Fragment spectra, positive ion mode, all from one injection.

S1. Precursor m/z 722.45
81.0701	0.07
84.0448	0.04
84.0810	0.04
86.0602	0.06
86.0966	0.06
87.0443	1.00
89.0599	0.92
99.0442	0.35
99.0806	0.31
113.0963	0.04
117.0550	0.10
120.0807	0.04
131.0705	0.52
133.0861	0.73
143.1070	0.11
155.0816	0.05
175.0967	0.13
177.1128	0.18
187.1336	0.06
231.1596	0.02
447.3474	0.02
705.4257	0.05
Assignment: Low-mass fragments fit 143.1070 C8H15O2+, 133.0861 C6H13O3+, 131.0705 C6H11O3+, 117.0550 C5H9O3+, 99.0806 C6H11O+, 99.0442 C5H7O2+, 89.0599 C4H9O2+, 87.0443 C4H7O2+, 86.0966 C5H12N+, 86.0602 C4H8NO+, 81.0701 C6H9+. Often a marker: 133.0861 (polyethylene glycol unit), 89.0599 (polyethylene glycol unit); isomers are possible. No formula scored well. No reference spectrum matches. Retention time: 393 s.

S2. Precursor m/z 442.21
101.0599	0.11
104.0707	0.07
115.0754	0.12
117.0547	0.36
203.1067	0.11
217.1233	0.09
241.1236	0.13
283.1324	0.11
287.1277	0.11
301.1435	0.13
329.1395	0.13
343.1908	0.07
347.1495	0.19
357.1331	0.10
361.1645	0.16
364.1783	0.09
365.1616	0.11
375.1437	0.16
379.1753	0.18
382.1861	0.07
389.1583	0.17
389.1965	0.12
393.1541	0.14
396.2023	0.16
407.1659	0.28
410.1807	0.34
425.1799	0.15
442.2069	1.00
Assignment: Low-mass fragments fit 117.0547 C5H9O3+, 115.0754 C6H11O2+, 104.0707 C4H10NO2+, 101.0599 C5H9O2+. No formula scored well. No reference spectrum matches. Retention time: 392 s.

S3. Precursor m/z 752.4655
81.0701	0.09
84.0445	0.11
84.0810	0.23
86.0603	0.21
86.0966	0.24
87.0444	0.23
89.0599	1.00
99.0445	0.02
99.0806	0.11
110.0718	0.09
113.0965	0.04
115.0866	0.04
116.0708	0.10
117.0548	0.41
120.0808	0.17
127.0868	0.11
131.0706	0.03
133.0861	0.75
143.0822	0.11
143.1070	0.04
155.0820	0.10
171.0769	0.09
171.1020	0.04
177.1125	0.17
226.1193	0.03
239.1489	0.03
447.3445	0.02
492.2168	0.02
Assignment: Low-mass fragments fit 171.0769 C7H11N2O3+, 155.0820 C7H11N2O2+, 133.0861 C6H13O3+, 127.0868 C6H11N2O+, 120.0808 C8H10N+, 117.0548 C5H9O3+, 116.0708 C5H10NO2+, 110.0718 C5H8N3+, 99.0806 C6H11O+, 89.0599 C4H9O2+, 87.0444 C4H7O2+, 86.0966 C5H12N+, 86.0603 C4H8NO+, 84.0810 C5H10N+, 84.0445 C4H6NO+, 81.0701 C6H9+. Often a marker: 133.0861 (polyethylene glycol unit), 120.0808 (phenylalanine immonium), 89.0599 (polyethylene glycol unit); isomers are possible. No formula scored well. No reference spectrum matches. Retention time: 393 s.

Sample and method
Source given for the study: environmental samples
Instrument: Q Exactive
Preparation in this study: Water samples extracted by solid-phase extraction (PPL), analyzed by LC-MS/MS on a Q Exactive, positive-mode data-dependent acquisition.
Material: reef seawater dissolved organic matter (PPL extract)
Extract: solid-phase extraction (PPL)
Setting: coral reef, Moorea
Dataset: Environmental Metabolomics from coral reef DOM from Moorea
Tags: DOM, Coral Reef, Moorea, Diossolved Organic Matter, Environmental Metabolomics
